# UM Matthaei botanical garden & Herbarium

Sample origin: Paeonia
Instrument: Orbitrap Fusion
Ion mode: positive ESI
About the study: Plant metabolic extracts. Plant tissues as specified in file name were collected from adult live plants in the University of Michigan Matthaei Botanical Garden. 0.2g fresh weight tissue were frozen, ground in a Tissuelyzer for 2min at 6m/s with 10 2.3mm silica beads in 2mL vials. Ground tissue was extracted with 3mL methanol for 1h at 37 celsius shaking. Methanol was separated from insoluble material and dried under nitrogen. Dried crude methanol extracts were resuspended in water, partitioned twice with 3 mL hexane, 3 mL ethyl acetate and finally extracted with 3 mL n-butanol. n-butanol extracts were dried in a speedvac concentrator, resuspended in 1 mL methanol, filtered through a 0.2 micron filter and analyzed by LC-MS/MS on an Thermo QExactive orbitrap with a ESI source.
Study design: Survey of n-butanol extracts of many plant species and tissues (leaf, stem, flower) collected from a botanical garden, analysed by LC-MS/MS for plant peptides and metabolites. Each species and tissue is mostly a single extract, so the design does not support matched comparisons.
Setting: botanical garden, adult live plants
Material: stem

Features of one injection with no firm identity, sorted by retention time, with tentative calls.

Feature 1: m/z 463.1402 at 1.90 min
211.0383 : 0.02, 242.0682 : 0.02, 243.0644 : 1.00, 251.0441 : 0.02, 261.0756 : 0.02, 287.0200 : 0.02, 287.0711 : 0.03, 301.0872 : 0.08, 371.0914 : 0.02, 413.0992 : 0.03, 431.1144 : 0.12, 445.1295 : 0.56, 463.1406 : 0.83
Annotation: Neutral losses: H2O to 445.1295, CH4O to 431.1144. No confident formula. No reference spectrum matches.

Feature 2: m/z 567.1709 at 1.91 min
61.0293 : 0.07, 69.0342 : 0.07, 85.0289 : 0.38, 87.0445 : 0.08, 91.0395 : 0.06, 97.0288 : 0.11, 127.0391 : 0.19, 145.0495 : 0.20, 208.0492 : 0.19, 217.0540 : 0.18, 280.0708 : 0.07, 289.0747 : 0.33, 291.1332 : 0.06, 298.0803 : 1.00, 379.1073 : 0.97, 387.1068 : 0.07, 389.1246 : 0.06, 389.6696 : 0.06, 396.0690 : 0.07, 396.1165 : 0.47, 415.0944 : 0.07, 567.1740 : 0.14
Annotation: Low-mass fragments fit 127.0391 C6H7O3+, 97.0288 C5H5O2+, 91.0395 C3H7O3+, 87.0445 C4H7O2+, 85.0289 C4H5O2+, 69.0342 C4H5O+. No confident formula. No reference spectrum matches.

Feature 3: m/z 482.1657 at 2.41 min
59.9229 : 0.02, 81.0336 : 0.03, 82.8930 : 0.02, 85.0290 : 0.08 = C4H5O2+, 105.9567 : 0.02, 109.0287 : 0.03, 124.0394 : 1.00 = C6H6NO2+, 127.0384 : 0.03, 133.0647 : 0.03, 145.0493 : 0.04 = C6H9O4+, 151.0751 : 0.08 = C9H11O2+, 158.2068 : 0.02, 179.0703 : 0.31 = C10H11O3+, 197.0799 : 0.04, 302.1025 : 0.03, 320.1127 : 0.90 = C16H18NO6+ (loss of C6H10O5), 335.3457 : 0.03, 335.3806 : 0.10, 371.3708 : 0.03, 409.2909 : 0.03
Annotation: Likely formula C22H27NO11 ([M+H]+, ion C22H28NO11+). (p = 0.85).
Possible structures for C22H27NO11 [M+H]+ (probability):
- CC12CC3(O)OC(O1)C1(COC(=O)c4cccnc4)C3CC21OC1OC(CO)C(O)C(O)C1O, p=18%
- C=CC1C(OC2OC(CO)C(O)C(O)C2O)OC=C(C(=O)O)C1CCOC(=O)c1cccnc1 (in silico), p=4%
- something else, p=78%

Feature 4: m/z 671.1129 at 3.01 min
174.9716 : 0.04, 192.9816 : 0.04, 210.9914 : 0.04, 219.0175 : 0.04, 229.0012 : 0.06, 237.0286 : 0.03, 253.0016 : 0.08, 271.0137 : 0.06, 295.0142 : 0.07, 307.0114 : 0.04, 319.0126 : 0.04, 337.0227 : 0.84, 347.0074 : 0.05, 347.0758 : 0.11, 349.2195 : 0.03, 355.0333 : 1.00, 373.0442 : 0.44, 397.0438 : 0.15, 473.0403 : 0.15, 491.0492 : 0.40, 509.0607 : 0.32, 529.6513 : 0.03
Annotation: Neutral losses: C6H10O5 to 509.0607, C6H12O6 to 491.0492. No confident formula. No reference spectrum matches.

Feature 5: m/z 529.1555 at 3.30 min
54.0756 : 0.03, 66.0457 : 0.03, 82.9215 : 0.04, 95.1028 : 0.03, 109.0286 : 0.03, 121.0642 : 0.03, 127.0391 : 0.05 = C6H7O3+, 133.0648 : 0.10 = C9H9O+, 151.0753 : 0.32 = C9H11O2+, 153.0182 : 1.00 = C7H5O4+, 171.0280 : 0.17 = C7H7O5+, 196.0657 : 0.03, 197.0808 : 0.38 = C10H13O4+, 297.0605 : 0.11 = C13H13O8+, 312.7775 : 0.04, 315.0699 : 0.17 = C13H15O9+, 315.7183 : 0.03, 335.3487 : 0.07, 335.3850 : 0.11, 336.8895 : 0.04
Annotation: Likely formula C23H28O14 ([M+H]+, ion C23H29O14+). (p = 0.75).
Possible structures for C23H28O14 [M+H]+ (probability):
- Debenzoylgalloylpaeoniflorin, CC12CC3(O)OC(O1)C1(CO)C3CC21OC1OC(COC(=O)c2cc(O)c(O)c(O)c2)C(O)C(O)C1O, p=24%
- CC12CC(O)C3CC1(OC1OC(COC(=O)c4cc(O)c(O)c(O)c4)C(O)C(O)C1O)C3(CO)C(=O)O2, p=5%
- CC12CC3(O)OC(O1)C1(COC(=O)c4cc(O)c(O)c(O)c4)C3CC21OC1OC(CO)C(O)C(O)C1O, p=3%
- something else, p=68%

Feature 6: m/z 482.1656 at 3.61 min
81.0341 : 0.03, 85.0290 : 0.02, 106.0290 : 0.14 = C6H4NO+, 109.0287 : 0.06 = C6H5O2+, 121.0649 : 0.03, 123.0806 : 0.02, 124.0394 : 0.44 = C6H6NO2+, 127.0391 : 0.05 = C6H7O3+, 133.0648 : 0.09 = C9H9O+, 151.0753 : 0.27 = C9H11O2+, 179.0700 : 0.02, 197.0808 : 0.17 = C10H13O4+, 250.0707 : 0.22 = C12H12NO5+, 268.0813 : 1.00 = C12H14NO6+, 286.0920 : 0.09 = C12H16NO7+ (loss of C10H12O4), 482.1654 : 0.41 = precursor
Annotation: Likely formula C22H27NO11 ([M+H]+, ion C22H28NO11+). Likely class: Prenol lipids. (p = 0.86)

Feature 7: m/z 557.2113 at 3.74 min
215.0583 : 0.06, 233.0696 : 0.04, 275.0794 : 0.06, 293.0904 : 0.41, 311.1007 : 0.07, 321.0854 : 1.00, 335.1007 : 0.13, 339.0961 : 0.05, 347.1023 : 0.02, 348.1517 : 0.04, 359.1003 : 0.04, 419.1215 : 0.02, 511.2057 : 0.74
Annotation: Neutral losses: CH2O2 to 511.2057. Tentative formulas, best first: C28H33N2O10+ 0.26. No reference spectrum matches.

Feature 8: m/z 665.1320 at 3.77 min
55.0546 : 0.03 = C4H7+, 108.1064 : 0.05, 137.1109 : 0.04, 185.0417 : 0.09 = C6H10NaO5+, 322.2456 : 0.04, 340.0200 : 0.05, 341.0255 : 0.13 = C15H10NaO8+, 422.6613 : 0.05, 503.0796 : 0.78 = C21H20NaO13+ (loss of C6H10O5), 665.1306 : 1.00 = precursor
Annotation: Likely formula C27H30O18 ([M+Na]+, ion C27H30NaO18+). (p = 0.74).
Possible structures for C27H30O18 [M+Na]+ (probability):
- Myricetin 3,3'-digalactoside, O=c1c(OC2OC(CO)C(O)C(O)C2O)c(-c2cc(O)c(O)c(OC3OC(CO)C(O)C(O)C3O)c2)oc2cc(O)cc(O)c12, p=20%
- O=c1c(OC2OC(CO)C(O)C(O)C2O)c(-c2ccc(O)c(O)c2)oc2c(OC3OC(CO)C(O)C(O)C3O)c(O)cc(O)c12, p=7%
- O=c1c(OC2OC(CO)C(O)C(O)C2O)c(-c2cc(O)c(O)c(O)c2)oc2cc(OC3OC(CO)C(O)C(O)C3O)cc(O)c12, p=7%
- Complanatoside A, O=c1c(OC2OC(CO)C(O)C(O)C2O)c(-c2cc(O)c(OC3OC(CO)C(O)C(O)C3O)c(O)c2)oc2cc(O)cc(O)c12, p=7%
- Quercetagetin 3,7-diglucoside, O=c1c(OC2OC(CO)C(O)C(O)C2O)c(-c2ccc(O)c(O)c2)oc2cc(OC3OC(CO)C(O)C(O)C3O)c(O)c(O)c12, p=5%
- something else, p=54%
